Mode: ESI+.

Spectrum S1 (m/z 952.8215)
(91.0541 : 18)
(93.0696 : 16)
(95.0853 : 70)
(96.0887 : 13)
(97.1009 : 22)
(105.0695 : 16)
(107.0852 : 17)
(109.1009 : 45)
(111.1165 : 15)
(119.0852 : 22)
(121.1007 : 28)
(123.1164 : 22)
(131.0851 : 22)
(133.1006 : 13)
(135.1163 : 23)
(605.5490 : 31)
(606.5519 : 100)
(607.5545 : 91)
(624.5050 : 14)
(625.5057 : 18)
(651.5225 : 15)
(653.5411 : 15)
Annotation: Small ions: 135.1163 C10H15+, 133.1006 C10H13+, 131.0851 C10H11+, 123.1164 C9H15+, 121.1007 C9H13+, 119.0852 C9H11+, 111.1165 C8H15+, 109.1009 C8H13+, 107.0852 C8H11+, 105.0695 C8H9+, 97.1009 C7H13+, 95.0853 C7H11+, 93.0696 C7H9+, 91.0541 C7H7+. Commonly read as 91.0541 (benzyl or tropylium), though other structures fit. Eluted at 71.1 min.

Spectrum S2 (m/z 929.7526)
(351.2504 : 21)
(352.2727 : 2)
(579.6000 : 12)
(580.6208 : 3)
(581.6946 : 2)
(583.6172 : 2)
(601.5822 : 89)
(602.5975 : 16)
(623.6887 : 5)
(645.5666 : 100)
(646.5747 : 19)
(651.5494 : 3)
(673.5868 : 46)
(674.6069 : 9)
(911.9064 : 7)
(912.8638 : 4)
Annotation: Ion formula C59H102NaO6+; adduct and structure open. This scan alone may not settle the call. Eluted at 71.1 min.

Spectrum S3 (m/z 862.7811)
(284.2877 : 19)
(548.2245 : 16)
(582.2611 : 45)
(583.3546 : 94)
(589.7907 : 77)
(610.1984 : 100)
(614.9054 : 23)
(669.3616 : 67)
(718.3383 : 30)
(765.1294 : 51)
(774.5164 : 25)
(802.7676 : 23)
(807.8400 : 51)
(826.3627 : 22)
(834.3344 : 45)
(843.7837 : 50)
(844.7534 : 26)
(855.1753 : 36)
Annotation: Ion formula probably C54H104NO6+. This scan alone may not settle the call. Eluted at 71.2 min.

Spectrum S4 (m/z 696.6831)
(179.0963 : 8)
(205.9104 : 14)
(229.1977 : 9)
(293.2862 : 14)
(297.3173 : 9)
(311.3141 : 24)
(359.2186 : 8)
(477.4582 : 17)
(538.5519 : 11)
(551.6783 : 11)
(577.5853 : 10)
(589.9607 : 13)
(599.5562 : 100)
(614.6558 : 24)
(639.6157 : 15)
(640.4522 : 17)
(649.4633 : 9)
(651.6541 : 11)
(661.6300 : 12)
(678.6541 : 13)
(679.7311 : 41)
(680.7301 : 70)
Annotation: Ion formula probably C44H90NO4+. Eluted at 71.2 min.

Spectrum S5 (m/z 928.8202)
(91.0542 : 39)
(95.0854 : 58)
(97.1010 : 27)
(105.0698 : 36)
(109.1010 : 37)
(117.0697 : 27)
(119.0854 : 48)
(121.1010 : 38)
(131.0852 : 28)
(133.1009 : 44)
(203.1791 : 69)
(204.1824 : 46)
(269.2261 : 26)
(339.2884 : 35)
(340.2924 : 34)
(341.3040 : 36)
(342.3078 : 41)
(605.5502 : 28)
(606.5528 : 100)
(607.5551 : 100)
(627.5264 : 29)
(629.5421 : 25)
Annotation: Ion formula probably C59H108NO6+. The selected precursor is its M+2 isotope peak. Eluted at 71.5 min.

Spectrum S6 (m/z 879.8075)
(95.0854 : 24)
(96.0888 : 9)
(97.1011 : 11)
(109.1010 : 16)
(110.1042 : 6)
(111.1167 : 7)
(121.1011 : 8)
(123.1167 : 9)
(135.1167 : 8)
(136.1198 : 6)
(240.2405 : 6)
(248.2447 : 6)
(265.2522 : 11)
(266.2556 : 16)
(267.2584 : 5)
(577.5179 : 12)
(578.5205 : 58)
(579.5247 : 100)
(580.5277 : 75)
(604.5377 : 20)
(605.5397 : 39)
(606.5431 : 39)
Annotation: Ion formula probably C54H107N2O6+. This scan alone may not settle the call. Eluted at 71.5 min.

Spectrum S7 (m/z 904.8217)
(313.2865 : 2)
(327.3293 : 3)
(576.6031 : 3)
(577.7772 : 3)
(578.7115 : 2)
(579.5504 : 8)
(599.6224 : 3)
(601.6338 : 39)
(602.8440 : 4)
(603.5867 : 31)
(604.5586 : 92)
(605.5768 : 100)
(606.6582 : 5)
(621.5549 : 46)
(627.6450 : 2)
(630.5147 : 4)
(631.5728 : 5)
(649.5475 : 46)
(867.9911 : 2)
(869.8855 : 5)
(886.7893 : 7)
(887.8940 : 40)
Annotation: Ion formula probably C57H108NO6+. The selected precursor is its M+2 isotope peak. Eluted at 71.5 min.

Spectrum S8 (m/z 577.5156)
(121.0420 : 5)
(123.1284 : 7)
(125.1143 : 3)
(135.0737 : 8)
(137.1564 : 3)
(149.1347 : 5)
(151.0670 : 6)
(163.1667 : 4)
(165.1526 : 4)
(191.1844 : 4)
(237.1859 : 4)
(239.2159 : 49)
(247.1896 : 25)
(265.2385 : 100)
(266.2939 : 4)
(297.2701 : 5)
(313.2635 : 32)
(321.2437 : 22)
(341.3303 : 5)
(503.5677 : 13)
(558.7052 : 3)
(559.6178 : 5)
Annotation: Ion formula C37H69O4+; adduct and structure open. This scan alone may not settle the call. Eluted at 71.6 min.

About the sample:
Sample origin: Mus musculus
Instrument: LTQ Orbitrap Velos
Sample: time: 1 days; method: LC-MS/MS lipidomics, positive mode, C18 150 mm; extract: MPLEx chloroform/methanol, lipid phase; treatment: wild-type West Nile virus; material: brain cortex; strain: C57BL/6J
Dataset: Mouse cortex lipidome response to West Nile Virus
